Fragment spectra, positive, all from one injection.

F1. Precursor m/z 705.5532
184.072,351 (C5H15NO4P+)
185.076,38
186.078,40
187.078,17
340.358,121 (C22H46NO+)
349.347,17 (C24H45O+)
366.373,136 (C24H48NO+)
645.290,19
697.529,12
705.560,999 (C38H78N2O7P+ precursor)
What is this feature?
A weak lead: SM 33:1;O3, C38H77N2O7P, [M+H]+. RT = 320 s

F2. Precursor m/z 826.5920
184.073,250 (C5H15NO4P+)
391.288,14
419.319,18
643.523,12
766.495,19
767.502,15
808.585,999 (C46H83NO8P+)
826.591,816 (C46H85NO9P+ precursor)
What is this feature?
Probably PC 38:4;O, C46H84NO9P, as [M+H]+. RT = 311 s

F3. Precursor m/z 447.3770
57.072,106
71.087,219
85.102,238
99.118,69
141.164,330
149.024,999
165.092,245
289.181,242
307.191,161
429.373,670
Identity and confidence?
By mass alone: 141.164 C10H21+, 85.102 C6H13+. No formula scored well. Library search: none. RT = 330 s

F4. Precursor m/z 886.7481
549.490,116 (C35H65O4+)
575.503,91 (C37H67O4+)
587.471,89 (C37H63O5+)
589.482,317 (C37H65O5+)
599.497,98
601.518,95 (C39H69O4+)
613.480,79 (C39H65O5+)
851.706,450
869.718,162 (C55H97O7+)
886.743,999 (C55H100NO7+ precursor)
Identity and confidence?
Composition C55H100NO7+; not identified further. Class: Glycerolipids. RT = 545 s

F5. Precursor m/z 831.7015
125.000,5
184.073,262 (C5H15NO4P+)
773.632,104
813.682,8
831.693,999 (C47H96N2O7P+ precursor)
Identity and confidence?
A weak lead: SM 42:1;O3, C47H95N2O7P, [M+H]+. This scan alone may not settle the call. RT = 462 s

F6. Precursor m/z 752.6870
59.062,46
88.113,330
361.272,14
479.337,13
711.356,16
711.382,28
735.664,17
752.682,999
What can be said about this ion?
Candidate ion formulas, none certain: C50H90NO3+ (score 0.52, explains 57%). If C50H90NO3+: peaks explained: 735.664 C50H87O3+, 361.272 C23H37O3+. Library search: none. RT = 553 s

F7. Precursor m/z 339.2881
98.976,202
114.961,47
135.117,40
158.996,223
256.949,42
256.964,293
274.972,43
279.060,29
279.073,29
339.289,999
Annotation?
Tentative composition C21H39O3+. May be an in-source fragment. RT = 485 s

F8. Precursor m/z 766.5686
184.074,360 (C5H15NO4P+)
581.539,45
625.515,247
732.549,20
733.560,19
756.553,15
757.556,14
758.568,554
759.573,14
766.572,999 (C44H81NO7P+ precursor)
Identity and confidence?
Composition C44H81NO7P+; not identified further. Class: Glycerophospholipids. RT = 383 s

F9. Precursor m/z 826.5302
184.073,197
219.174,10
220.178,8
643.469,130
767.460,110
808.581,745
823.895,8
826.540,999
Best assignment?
Composition C46H78NNaO8P+; not identified further. RT = 336 s

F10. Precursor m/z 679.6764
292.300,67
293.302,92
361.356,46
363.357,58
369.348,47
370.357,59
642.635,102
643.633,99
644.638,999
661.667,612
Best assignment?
Reads as inorganic or metal-containing ion. RT = 554 s

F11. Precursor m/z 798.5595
149.023,33 (C8H5O3+)
184.073,170 (C5H15NO4P+)
261.150,10 (C16H21O3+)
279.159,10 (C16H23O4+)
391.283,127 (C24H39O4+)
614.485,8
615.476,8
739.486,9 (C41H72O9P+)
780.554,16 (C44H79NO8P+)
798.560,999 (C44H81NO9P+ precursor)
Annotation?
Probably PC 36:4;O, C44H80NO9P, as [M+H]+. RT = 336 s

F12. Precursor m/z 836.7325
523.475,75 (C33H63O4+)
537.448,106 (C33H61O5+)
549.481,90
551.507,33 (C35H67O4+)
563.466,206 (C35H63O5+)
565.479,29 (C35H65O5+)
577.517,43 (C37H69O4+)
591.499,99 (C37H67O5+)
819.714,49
836.728,999 (C51H98NO7+ precursor)
Best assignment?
C51H98NO7+; most likely C51H94O7 as [M+NH4]+. No structure assigned. Class: Glycerolipids. RT = 555 s

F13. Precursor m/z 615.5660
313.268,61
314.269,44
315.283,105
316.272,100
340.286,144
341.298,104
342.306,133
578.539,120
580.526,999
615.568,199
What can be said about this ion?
Neutral losses: H2O + NH3 to 580.526. Candidate ion formulas, none certain: C36H75N2O5+ (score 0.22, explains 52%). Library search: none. RT = 477 s

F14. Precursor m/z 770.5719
184.073,999 (C5H15NO4P+)
629.547,795 (C41H73O4+)
768.140,23
Best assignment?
Tentative composition C43H81NO8P+. Class: Glycerophospholipids. RT = 438 s

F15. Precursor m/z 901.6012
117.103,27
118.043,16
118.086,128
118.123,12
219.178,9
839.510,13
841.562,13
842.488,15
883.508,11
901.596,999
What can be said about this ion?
By mass alone: 118.123 C6H16NO+, 118.086 C5H12NO2+, 117.103 C5H13N2O+. No formula scored well. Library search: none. RT = 344 s

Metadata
Method: positive mode
Run type: pooled QC
Project: Metabolomics Workbench ST000669 - GNPS - Characterization of Retinal Exudates in Coats Disease - lipid profile
Tags: Metabolomics Workbench, ST000669, MS analysis
